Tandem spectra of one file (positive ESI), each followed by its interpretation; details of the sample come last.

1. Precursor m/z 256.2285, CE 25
+++ [>20%]	81.0706 [C6H9+]; 83.0864 [C6H11+]; 95.0863 [C7H11+]; 97.1019 [C7H13+]; 109.1021 [C8H13+]; 111.1174 [C8H15+]; 121.1018; 133.1015 [C10H13+]; 203.1808 [C15H23+ (loss of 2 H2O + NH3)]; 204.9331; 221.1911 [C15H25O+ (loss of H2O + NH3)]; 232.9292; 250.9400
++ [5-20%]	84.9604; 107.0858 [C8H11+]; 123.1180 [C9H15+]; 135.1172 [C10H15+]; 137.1337 [C10H17+]; 139.1130 [C9H15O+]; 151.1136; 155.0051; 158.9277; 165.1286; 168.0125; 214.9175; 222.9433; 235.1682; 238.1831
Assignment: Likely formula C15H26O2 ([M+NH4]+, ion C15H30NO2+). (p = 0.89) The spectrum may be mixed. Eluted at 310 s.

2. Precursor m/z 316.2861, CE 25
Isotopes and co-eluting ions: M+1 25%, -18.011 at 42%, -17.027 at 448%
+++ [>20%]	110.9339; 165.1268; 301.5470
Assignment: Ion formula C18H38NO3+; adduct and structure open. This ion alone may not settle the call. Eluted at 315 s.

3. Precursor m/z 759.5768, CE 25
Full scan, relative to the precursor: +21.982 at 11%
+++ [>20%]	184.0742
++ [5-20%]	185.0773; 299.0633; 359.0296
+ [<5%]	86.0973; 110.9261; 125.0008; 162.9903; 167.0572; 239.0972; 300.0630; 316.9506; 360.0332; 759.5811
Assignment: Likely the lipid PC 34:2 (C42H80NO8P, [M+H]+). The selected precursor is its M+1 isotope peak. (p = 0.84). Eluted at 324 s.

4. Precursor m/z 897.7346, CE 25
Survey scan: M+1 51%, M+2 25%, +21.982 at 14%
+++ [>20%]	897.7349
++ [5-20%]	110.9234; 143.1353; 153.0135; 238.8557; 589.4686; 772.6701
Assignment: Ion formula C55H102KO6+; adduct and structure open. This ion alone may not settle the call. Eluted at 360 s.

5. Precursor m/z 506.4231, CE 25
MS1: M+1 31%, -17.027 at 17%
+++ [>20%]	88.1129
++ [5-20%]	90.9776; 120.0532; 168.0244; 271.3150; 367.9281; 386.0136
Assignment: Small ions: 88.1129 C5H14N+. Candidate ion formulas, none certain: C31H56NO4+, score 0.17. Eluted at 377 s.

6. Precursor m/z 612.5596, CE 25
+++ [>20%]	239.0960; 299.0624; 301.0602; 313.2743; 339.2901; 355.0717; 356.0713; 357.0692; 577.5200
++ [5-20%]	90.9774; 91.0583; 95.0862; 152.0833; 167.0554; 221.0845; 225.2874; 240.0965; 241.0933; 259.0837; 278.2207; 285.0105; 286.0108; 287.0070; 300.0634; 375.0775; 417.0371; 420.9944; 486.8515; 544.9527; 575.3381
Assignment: Ion formula C37H74NO5+; adduct and structure open. A better scan would help confirm this. Much of the strong signal is not assigned to this ion. The spectrum may be mixed. Eluted at 407 s.

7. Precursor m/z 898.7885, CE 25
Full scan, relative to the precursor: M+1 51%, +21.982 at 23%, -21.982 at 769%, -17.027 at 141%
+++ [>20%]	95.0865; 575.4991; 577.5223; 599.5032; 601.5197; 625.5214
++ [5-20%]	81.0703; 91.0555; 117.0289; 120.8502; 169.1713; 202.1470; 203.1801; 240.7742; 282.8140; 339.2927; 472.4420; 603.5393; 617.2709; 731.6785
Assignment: Ion formula C57H104NO6+; adduct and structure open. Eluted at 442 s.

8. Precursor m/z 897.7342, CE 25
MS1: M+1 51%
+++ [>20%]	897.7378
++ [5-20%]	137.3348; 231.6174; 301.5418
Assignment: Ion formula C55H102KO6+; adduct and structure open. This ion alone may not settle the call. Eluted at 451 s.

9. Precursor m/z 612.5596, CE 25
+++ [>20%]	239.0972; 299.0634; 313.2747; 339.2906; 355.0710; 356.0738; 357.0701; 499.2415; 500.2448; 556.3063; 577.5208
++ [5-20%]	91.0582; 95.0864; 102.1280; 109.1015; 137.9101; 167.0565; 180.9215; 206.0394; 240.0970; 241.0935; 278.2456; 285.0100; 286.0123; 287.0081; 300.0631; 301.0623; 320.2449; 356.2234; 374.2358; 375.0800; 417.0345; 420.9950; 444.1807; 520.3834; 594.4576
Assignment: Small ions: 109.1015 C8H13+, 102.1280 C6H16N+, 95.0864 C7H11+. The spectrum may be mixed. Eluted at 453 s.

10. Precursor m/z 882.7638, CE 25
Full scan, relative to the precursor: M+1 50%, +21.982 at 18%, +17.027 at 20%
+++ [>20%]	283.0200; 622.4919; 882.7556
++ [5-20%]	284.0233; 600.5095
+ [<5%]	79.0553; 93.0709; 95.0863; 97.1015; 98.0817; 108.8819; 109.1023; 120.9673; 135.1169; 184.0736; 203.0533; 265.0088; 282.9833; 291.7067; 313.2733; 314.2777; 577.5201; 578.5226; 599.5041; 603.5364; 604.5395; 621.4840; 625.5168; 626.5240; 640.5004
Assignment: Ion formula C55H102NaO6+; adduct and structure open. The selected precursor is its M+1 isotope peak. Eluted at 471 s.

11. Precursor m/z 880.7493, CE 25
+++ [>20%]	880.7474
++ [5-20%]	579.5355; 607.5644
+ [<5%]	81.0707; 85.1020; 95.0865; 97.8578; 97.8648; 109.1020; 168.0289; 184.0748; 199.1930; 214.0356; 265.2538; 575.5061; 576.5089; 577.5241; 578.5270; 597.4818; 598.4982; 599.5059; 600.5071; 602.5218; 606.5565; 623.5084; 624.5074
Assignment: Small ions: 109.1020 C8H13+, 95.0865 C7H11+, 85.1020 C6H13+, 81.0707 C6H9+. Eluted at 472 s.

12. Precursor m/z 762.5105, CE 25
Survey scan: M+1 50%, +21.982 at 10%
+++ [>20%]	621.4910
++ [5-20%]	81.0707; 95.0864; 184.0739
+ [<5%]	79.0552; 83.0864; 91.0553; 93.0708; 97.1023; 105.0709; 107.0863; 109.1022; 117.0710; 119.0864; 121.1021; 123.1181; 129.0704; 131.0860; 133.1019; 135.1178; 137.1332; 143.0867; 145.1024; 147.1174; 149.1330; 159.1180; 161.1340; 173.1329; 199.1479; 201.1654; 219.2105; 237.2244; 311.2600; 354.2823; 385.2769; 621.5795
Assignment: Ion formula C43H73NO8P+; adduct and structure open. Eluted at 476 s.

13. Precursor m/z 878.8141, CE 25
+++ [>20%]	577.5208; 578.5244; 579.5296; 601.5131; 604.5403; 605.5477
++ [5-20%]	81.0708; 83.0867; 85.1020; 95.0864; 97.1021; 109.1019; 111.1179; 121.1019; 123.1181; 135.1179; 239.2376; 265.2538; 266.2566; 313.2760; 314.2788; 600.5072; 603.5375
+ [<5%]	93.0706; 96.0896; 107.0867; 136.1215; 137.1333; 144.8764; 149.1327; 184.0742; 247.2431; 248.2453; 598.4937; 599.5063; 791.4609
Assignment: Small ions: 135.1179 C10H15+, 123.1181 C9H15+, 111.1179 C8H15+, 109.1019 C8H13+, 97.1021 C7H13+, 95.0864 C7H11+, 85.1020 C6H13+, 83.0867 C6H11+, 81.0708 C6H9+. The spectrum may be mixed. Eluted at 478 s.

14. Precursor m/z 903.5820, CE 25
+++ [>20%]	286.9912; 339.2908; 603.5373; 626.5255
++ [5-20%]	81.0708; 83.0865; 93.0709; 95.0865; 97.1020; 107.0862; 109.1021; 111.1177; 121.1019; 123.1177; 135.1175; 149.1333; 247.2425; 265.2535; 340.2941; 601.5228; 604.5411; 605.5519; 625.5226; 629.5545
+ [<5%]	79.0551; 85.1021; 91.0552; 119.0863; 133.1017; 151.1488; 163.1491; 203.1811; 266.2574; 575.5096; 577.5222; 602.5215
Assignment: Best ion formula, uncertain: C47H85NO13P+. The selected precursor is its M+1 isotope peak. (p = 0.78) The spectrum may be mixed. Eluted at 479 s.

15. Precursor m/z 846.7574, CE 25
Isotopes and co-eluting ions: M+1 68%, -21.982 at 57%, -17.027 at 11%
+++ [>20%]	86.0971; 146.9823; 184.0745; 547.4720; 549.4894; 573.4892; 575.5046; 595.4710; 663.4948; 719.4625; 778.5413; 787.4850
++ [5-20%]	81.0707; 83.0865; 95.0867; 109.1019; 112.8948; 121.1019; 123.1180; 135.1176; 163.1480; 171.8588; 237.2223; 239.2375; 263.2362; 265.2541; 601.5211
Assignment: Ion formula C53H100NO6+; adduct and structure open. Eluted at 506 s.

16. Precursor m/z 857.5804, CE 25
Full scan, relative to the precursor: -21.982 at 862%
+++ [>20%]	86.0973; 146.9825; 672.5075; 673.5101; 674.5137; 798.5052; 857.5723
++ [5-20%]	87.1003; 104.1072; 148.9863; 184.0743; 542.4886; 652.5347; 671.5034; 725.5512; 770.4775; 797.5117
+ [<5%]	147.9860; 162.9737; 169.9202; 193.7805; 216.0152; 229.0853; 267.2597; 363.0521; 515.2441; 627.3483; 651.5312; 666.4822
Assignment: Small ions: 104.1072 C5H14NO+, 86.0973 C5H12N+. Eluted at 530 s.

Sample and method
Organism: Mus musculus
MS platform: Thermo Q Exactive Plus Orbitrap
Genotype: LBP overexpression knock-in (LBP KI/KI)
Time: 16 weeks
Treatment: high-fat diet
Method: positive mode, reversed phase C18
Material: liver
Sample: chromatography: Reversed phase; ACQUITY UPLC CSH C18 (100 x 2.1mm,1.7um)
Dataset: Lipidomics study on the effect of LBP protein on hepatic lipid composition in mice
